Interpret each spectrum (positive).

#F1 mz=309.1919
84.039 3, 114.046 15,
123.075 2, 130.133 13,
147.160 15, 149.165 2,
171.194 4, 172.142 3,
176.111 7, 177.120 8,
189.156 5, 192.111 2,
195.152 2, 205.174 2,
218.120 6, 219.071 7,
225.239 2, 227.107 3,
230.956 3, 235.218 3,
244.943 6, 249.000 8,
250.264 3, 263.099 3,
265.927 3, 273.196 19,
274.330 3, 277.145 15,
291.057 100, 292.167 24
Neutral losses: NH3 to 292.167. By mass alone: 147.160 C6H19N4+. RT = 2.4 min

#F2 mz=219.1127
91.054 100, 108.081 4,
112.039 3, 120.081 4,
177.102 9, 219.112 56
C12H15N2O2+; most likely C12H14N2O2 as [M+H]+. No structure assigned. Confidence 0.84. RT = 2.4 min.
Fragment ions: 91.054 = C7H7+ | 108.081 = C7H10N+ | 177.102 = C10H13N2O+ (loss of C2H2O) | 219.112 = C12H15N2O2+ (precursor)

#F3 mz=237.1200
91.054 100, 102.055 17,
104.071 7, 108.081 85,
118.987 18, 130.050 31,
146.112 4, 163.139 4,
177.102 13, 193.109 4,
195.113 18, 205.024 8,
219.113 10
By mass alone: 130.050 C5H8NO3+, 108.081 C7H10N+, 104.071 C4H10NO2+, 102.055 C4H8NO2+. Ranked ion formulas (unconfirmed): C10H18N2NaO3+ 0.09. RT = 2.4 min

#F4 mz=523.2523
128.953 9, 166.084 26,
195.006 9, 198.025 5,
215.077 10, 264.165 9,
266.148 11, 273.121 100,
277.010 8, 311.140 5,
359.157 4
[2M+Na]+ of C13H18N2O3, probably Lacosamide, COCC(NC(C)=O)C(=O)NCc1ccccc1. Another ion of the same compound would help confirm this. Confidence 0.70. RT = 2.4 min.
Fragment ions: 166.084 = C7H13NNaO2+ | 215.077 = C7H11N4O4+ | 266.148 = C11H21N3NaO3+ | 273.121 = C13H18N2NaO3+ | 311.140 = C21H20NaO+ | 359.157 = C17H24N2NaO5+

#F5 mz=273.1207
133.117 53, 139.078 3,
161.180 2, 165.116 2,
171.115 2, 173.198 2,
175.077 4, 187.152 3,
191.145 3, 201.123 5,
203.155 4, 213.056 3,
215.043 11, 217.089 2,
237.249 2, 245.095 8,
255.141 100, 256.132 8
Tentative composition C13H18N2NaO3+. Another ion of the same compound would help confirm this. Much of the strong signal is not assigned to this ion. RT = 3.0 min

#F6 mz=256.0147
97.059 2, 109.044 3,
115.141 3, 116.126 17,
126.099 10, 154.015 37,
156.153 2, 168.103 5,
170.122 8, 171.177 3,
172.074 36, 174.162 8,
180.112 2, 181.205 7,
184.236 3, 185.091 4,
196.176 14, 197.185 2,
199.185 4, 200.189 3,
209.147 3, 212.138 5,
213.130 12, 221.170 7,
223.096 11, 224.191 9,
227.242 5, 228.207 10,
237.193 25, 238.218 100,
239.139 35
Tentative composition C9H8Cl2N5+. This scan alone may not settle the call. Much of the strong signal is not assigned to this ion. RT = 3.2 min

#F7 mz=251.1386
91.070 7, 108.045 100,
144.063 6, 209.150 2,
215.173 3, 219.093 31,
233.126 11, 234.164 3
Composition C13H19N2O3+; not identified further. This scan alone may not settle the call. RT = 3.2 min

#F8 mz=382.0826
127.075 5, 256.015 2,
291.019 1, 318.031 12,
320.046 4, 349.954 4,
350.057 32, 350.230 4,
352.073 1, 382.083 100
Neutral losses: CH4O to 350.057. Ranked ion formulas (unconfirmed): C20H17NO5P+ 0.83; C13H21ClN3O6S+ 0.09. Top candidate: [M+H]+ of C20H16NO5P. Assuming C20H17NO5P+: assigned ions: 350.057 C19H13NO4P+, 320.046 C18H11NO3P+, 256.015 C13H7NO3P+. RT = 3.4 min

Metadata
Instrument: LTQ Velos ETD
Sample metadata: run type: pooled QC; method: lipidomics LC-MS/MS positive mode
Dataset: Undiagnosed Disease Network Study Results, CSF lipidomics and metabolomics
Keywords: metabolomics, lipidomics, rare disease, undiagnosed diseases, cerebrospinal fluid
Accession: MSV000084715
